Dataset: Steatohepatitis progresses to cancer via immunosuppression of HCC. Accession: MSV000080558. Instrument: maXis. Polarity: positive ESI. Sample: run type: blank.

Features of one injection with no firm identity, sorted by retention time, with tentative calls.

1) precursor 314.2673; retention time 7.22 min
279.2318, 100 <C18H31O2+ (loss of H2O + NH3)> / 297.2353, 37 / 295.2276, 28 / 280.2400, 22 / 95.0857, 19 <C7H11+> /
261.2191, 14 <C18H29O+ (loss of 2 H2O + NH3)> / 277.2133, 14 / 81.0722, 14 / 221.1897, 11 <C15H25O+ (loss of C3H11NO2)> / 281.2468, 10 /
151.0726, 10 / 78.8989, 10 / 109.1027, 9 <C8H13+> / 160.0488, 9 / 99.0362, 8 /
286.0401, 8 / 141.1280, 7 <C9H17O+> / 217.8588, 7
Annotation: Ion formula probably C18H36NO3+. (p = 0.84)

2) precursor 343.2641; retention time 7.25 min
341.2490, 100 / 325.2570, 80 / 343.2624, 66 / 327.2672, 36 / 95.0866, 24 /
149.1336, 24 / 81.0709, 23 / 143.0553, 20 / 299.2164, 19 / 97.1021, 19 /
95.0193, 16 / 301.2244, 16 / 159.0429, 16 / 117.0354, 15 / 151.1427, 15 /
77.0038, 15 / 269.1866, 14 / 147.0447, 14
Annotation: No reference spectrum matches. Formula: undetermined. Fragments with one fitting formula: 149.1336 C11H17+, 97.1021 C7H13+, 95.0866 C7H11+, 81.0709 C6H9+.

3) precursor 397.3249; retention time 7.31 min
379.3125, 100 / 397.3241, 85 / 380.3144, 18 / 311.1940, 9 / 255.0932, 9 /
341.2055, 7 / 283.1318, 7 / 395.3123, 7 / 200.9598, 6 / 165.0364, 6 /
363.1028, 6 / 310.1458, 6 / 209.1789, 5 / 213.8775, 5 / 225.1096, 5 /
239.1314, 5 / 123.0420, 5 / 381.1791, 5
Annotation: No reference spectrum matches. Formula candidates: C26H41N2O+, score 0.24. Precursor loses H2O to 379.3125.
